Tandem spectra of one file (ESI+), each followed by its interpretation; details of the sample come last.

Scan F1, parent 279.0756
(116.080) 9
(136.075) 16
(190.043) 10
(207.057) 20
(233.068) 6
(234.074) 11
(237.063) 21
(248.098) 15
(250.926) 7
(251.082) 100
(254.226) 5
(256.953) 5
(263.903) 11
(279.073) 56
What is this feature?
Ion formula probably C16H11N2O3+. This scan alone may not settle the call. RT = 47 s.
Peak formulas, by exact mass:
  m/z 279.073 C16H11N2O3+ precursor
  m/z 251.082 C15H11N2O2+ loss of CO
  m/z 237.063 C14H9N2O2+ loss of C2H2O
  m/z 233.068 C15H9N2O+ loss of CH2O2
  m/z 207.057 C13H7N2O+ loss of C3H4O2

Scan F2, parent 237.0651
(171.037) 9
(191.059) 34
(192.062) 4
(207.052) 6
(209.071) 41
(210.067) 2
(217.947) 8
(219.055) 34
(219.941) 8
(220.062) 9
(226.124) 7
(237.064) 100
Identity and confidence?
C14H9N2O2+; most likely C14H8N2O2 as [M+H]+. No structure assigned. This scan alone may not settle the call. RT = 47 s.
Chance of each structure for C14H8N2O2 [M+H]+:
  O=c1[nH]c2cc3c4c(cccc4c2[nH]c1=O)C=C3: 0.20
  O=c1ccc2nc(O)cc3c4ccccc4n1c23: 0.08
  O=c1cccc(C#CC#Cc2cccc(=O)[nH]2)[nH]1: 0.06
  other: 0.66
Peak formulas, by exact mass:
  m/z 237.064 C14H9N2O2+ precursor
  m/z 209.071 C13H9N2O+ loss of CO
  m/z 191.059 C13H7N2+ loss of CH2O2

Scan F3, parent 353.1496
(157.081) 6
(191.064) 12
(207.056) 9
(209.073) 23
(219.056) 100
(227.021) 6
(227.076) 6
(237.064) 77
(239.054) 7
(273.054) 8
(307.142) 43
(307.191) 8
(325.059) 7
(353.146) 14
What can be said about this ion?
Ion formula probably C20H21N2O4+. RT = 49 s.
Peak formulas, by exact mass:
  m/z 353.146 C20H21N2O4+ precursor
  m/z 307.142 C19H19N2O2+ loss of CH2O2
  m/z 237.064 C14H9N2O2+
  m/z 209.073 C13H9N2O+
  m/z 207.056 C13H7N2O+

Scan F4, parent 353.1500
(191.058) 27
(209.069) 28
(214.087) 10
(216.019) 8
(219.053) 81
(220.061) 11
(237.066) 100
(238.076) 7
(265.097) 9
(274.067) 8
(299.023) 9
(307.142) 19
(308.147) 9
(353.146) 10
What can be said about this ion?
Ion formula probably C20H21N2O4+. RT = 50 s.
Peak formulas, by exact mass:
  m/z 353.146 C20H21N2O4+ precursor
  m/z 307.142 C19H19N2O2+ loss of CH2O2
  m/z 265.097 C16H13N2O2+ loss of C4H8O2
  m/z 237.066 C14H9N2O2+
  m/z 220.061 C11H10NO4+
  m/z 214.087 C13H12NO2+
  m/z 209.069 C13H9N2O+

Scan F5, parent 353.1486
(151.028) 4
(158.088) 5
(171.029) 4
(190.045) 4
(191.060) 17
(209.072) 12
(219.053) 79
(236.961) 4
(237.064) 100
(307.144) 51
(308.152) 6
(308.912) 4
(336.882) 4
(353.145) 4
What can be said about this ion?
Ion formula probably C20H21N2O4+. RT = 52 s.
Peak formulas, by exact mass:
  m/z 353.145 C20H21N2O4+ precursor
  m/z 307.144 C19H19N2O2+ loss of CH2O2
  m/z 237.064 C14H9N2O2+
  m/z 209.072 C13H9N2O+
  m/z 191.060 C13H7N2+

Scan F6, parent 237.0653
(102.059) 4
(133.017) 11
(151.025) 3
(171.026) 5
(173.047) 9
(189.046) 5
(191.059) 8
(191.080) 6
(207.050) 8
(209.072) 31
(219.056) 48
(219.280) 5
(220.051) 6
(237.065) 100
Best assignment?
C14H9N2O2+; most likely C14H8N2O2 as [M+H]+. No structure assigned. This scan alone may not settle the call. RT = 52 s.
Chance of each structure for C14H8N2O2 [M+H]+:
  O=c1[nH]c2cc3c4c(cccc4c2[nH]c1=O)C=C3: 0.22
  O=c1ccc2nc(O)cc3c4ccccc4n1c23: 0.09
  O=c1cccc(C#CC#Cc2cccc(=O)[nH]2)[nH]1: 0.07
  other: 0.62
Peak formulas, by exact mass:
  m/z 237.065 C14H9N2O2+ precursor
  m/z 209.072 C13H9N2O+ loss of CO
  m/z 191.059 C13H7N2+ loss of CH2O2

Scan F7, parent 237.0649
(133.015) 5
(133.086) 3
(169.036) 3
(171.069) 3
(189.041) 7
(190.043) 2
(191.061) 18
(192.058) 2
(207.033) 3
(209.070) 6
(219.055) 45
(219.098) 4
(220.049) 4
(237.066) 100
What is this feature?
C14H9N2O2+; most likely C14H8N2O2 as [M+H]+. No structure assigned. This scan alone may not settle the call. RT = 53 s.
Chance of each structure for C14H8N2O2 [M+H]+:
  O=c1[nH]c2cc3c4c(cccc4c2[nH]c1=O)C=C3: 0.22
  O=c1ccc2nc(O)cc3c4ccccc4n1c23: 0.09
  O=c1cccc(C#CC#Cc2cccc(=O)[nH]2)[nH]1: 0.07
  other: 0.62
Peak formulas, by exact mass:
  m/z 237.066 C14H9N2O2+ precursor
  m/z 209.070 C13H9N2O+ loss of CO
  m/z 191.061 C13H7N2+ loss of CH2O2

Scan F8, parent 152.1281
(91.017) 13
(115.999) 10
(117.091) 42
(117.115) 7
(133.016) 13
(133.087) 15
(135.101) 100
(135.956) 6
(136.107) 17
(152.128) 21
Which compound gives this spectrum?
C6H18NO3+; most likely C6H14O3 as [M+NH4]+. No structure assigned. This scan alone may not settle the call. RT = 56 s.
Chance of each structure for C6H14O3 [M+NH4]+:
  2-(2-Ethoxyethoxy)ethanol, CCOCCOCCO: 0.25
  1,1'-oxydi-2-propanol, CC(O)COCC(C)O: 0.05
  3-(3-hydroxypropoxy)propan-1-ol, OCCCOCCCO: 0.04
  other: 0.66
Peak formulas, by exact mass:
  m/z 152.128 C6H18NO3+ precursor
  m/z 135.101 C6H15O3+ loss of NH3
  m/z 117.091 C6H13O2+ loss of H2O + NH3

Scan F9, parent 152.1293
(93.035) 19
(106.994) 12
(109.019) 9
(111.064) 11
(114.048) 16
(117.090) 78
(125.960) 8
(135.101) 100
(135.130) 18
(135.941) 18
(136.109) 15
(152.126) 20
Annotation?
C6H18NO3+; most likely C6H14O3 as [M+NH4]+. No structure assigned. This scan alone may not settle the call. RT = 56 s.
Chance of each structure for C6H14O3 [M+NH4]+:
  2-(2-Ethoxyethoxy)ethanol, CCOCCOCCO: 0.25
  1,1'-oxydi-2-propanol, CC(O)COCC(C)O: 0.05
  3-(3-hydroxypropoxy)propan-1-ol, OCCCOCCCO: 0.04
  other: 0.66
Peak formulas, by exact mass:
  m/z 152.126 C6H18NO3+ precursor
  m/z 135.101 C6H15O3+ loss of NH3
  m/z 117.090 C6H13O2+ loss of H2O + NH3

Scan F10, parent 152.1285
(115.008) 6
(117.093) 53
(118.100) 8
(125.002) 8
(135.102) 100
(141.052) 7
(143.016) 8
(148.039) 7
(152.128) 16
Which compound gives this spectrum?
C6H18NO3+; most likely C6H14O3 as [M+NH4]+. No structure assigned. This scan alone may not settle the call. RT = 58 s.
Chance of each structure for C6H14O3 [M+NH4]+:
  2-(2-Ethoxyethoxy)ethanol, CCOCCOCCO: 0.25
  1,1'-oxydi-2-propanol, CC(O)COCC(C)O: 0.05
  3-(3-hydroxypropoxy)propan-1-ol, OCCCOCCCO: 0.04
  other: 0.66
Peak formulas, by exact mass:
  m/z 152.128 C6H18NO3+ precursor
  m/z 135.102 C6H15O3+ loss of NH3

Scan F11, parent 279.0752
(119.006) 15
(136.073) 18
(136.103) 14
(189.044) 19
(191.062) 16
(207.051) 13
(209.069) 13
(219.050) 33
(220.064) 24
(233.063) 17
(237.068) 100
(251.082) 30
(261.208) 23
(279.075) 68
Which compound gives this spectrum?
Ion formula probably C16H11N2O3+. This scan alone may not settle the call. RT = 58 s.
Peak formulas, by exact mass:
  m/z 279.075 C16H11N2O3+ precursor
  m/z 251.082 C15H11N2O2+ loss of CO
  m/z 237.068 C14H9N2O2+ loss of C2H2O
  m/z 209.069 C13H9N2O+ loss of C3H2O2
  m/z 191.062 C13H7N2+ loss of C3H4O3

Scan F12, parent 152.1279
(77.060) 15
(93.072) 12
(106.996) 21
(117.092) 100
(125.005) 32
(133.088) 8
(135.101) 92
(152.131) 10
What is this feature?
Ion formula probably C6H18NO3+. RT = 59 s.
Peak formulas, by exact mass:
  m/z 135.101 C6H15O3+ loss of NH3
  m/z 117.092 C6H13O2+ loss of H2O + NH3
  m/z 77.060 C3H9O2+ loss of C3H9NO

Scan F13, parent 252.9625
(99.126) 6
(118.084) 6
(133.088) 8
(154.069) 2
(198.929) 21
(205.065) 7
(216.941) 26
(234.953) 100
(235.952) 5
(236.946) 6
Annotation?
Likely inorganic or metal-containing ion. RT = 60 s

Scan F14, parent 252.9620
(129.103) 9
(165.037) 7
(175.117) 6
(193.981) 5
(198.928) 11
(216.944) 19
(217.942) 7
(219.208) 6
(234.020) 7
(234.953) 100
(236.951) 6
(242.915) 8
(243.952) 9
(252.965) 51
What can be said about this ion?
Likely inorganic or metal-containing ion. RT = 61 s

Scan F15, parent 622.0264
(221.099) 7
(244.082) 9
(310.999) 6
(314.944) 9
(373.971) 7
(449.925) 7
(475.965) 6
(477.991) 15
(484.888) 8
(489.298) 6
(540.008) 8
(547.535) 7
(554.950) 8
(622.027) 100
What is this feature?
Precursor loses C6H10O4 to 475.965. No formula scored well. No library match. RT = 62 s

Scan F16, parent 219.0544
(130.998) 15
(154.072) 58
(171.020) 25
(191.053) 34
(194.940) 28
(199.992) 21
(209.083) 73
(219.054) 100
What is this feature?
Likely calcium adduct ion: CaC7H15O5+. This scan alone may not settle the call. RT = 62 s

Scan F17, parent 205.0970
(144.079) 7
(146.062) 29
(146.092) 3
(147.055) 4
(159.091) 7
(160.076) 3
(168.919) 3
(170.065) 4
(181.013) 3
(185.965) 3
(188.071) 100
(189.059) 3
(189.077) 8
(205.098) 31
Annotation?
Likely Tryptophan, NC(Cc1c[nH]c2ccccc12)C(=O)O (C11H12N2O2, [M+H]+). Class: Indoles and derivatives. RT = 63 s.
Chance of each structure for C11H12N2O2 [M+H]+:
  Tryptophan, NC(Cc1c[nH]c2ccccc12)C(=O)O: 0.81
  other: 0.19
Peak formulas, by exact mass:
  m/z 205.098 C11H13N2O2+ precursor
  m/z 188.071 C11H10NO2+ loss of NH3
  m/z 159.091 C10H11N2+ tryptophan immonium
  m/z 146.062 C9H8NO+ loss of C2H5NO
  m/z 144.079 C10H10N+ loss of CH3NO2

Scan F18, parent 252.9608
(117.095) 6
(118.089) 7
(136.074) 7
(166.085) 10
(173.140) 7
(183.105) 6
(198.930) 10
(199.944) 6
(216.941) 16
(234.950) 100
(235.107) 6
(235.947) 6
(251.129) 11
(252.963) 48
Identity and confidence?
Likely inorganic or metal-containing ion. RT = 63 s

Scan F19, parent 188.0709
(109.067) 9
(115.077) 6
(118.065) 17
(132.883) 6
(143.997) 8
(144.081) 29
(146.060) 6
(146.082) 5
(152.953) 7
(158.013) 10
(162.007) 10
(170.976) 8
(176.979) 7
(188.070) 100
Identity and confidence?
Ion formula probably C11H10NO2+. RT = 65 s

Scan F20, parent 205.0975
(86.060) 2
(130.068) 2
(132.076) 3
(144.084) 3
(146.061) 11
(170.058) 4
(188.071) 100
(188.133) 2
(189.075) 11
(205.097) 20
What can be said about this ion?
Likely Tryptophan, NC(Cc1c[nH]c2ccccc12)C(=O)O (C11H12N2O2, [M+H]+). Class: Indoles and derivatives. This scan alone may not settle the call. RT = 66 s.
Chance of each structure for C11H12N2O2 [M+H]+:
  Tryptophan, NC(Cc1c[nH]c2ccccc12)C(=O)O: 0.72
  other: 0.28
Peak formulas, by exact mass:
  m/z 205.097 C11H13N2O2+ precursor
  m/z 188.071 C11H10NO2+ loss of NH3
  m/z 146.061 C9H8NO+ loss of C2H5NO

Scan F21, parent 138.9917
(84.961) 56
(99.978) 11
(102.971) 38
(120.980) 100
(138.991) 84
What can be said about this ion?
Likely calcium adduct ion: CaCH7O5+. RT = 68 s

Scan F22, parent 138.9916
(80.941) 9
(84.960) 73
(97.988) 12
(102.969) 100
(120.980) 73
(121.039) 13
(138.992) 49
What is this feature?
Likely calcium adduct ion: CaCH7O5+. RT = 70 s

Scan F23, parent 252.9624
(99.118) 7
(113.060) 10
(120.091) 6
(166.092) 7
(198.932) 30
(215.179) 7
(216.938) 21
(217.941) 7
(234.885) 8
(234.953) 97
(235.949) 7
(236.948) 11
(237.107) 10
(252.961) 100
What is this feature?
Likely inorganic or metal-containing ion. RT = 71 s

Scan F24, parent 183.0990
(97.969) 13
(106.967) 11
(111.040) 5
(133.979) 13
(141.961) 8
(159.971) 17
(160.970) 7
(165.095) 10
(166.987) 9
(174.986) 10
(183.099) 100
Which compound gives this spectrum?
Likely inorganic or metal-containing ion. This scan alone may not settle the call. RT = 73 s

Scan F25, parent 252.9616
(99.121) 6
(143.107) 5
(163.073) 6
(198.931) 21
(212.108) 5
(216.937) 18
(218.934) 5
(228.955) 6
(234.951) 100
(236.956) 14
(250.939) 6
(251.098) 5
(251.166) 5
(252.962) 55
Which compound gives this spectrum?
Likely inorganic or metal-containing ion. This scan alone may not settle the call. RT = 74 s

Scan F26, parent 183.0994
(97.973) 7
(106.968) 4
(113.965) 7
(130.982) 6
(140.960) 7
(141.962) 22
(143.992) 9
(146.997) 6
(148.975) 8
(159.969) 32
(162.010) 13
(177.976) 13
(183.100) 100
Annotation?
Likely inorganic or metal-containing ion. RT = 75 s

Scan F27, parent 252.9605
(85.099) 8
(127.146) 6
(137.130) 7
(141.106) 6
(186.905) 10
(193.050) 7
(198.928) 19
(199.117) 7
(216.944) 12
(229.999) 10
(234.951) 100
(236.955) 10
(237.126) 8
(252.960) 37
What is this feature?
Likely inorganic or metal-containing ion. RT = 78 s

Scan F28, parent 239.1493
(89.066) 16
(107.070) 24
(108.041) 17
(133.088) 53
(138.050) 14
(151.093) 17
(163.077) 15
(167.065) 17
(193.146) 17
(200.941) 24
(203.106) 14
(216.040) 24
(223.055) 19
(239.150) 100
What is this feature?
Composition C10H23O6+; not identified further. This scan alone may not settle the call. RT = 78 s

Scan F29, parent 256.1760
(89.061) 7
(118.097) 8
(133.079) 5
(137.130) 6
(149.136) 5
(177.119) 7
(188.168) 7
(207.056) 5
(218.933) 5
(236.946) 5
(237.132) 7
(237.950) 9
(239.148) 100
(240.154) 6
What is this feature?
Likely pentaethylene glycol, OCCOCCOCCOCCOCCO (C10H22O6, [M+NH4]+). This scan alone may not settle the call. RT = 79 s.
Chance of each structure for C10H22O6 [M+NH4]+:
  pentaethylene glycol, OCCOCCOCCOCCOCCO: 0.82
  other: 0.18
Peak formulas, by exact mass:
  m/z 239.148 C10H23O6+ loss of NH3
  m/z 89.061 C4H9O2+ (*CCOCCO)

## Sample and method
Sample origin: Homo sapiens
MS platform: maXis
Study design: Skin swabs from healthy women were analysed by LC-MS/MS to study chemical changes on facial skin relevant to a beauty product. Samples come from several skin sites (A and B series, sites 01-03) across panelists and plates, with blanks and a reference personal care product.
Clinical group: healthy
Method: C18 reverse phase, ESI positive, maXis
Material: facial skin swab
Extract: ethanol-water 1:1
Title: Shiseido skin samples
Repository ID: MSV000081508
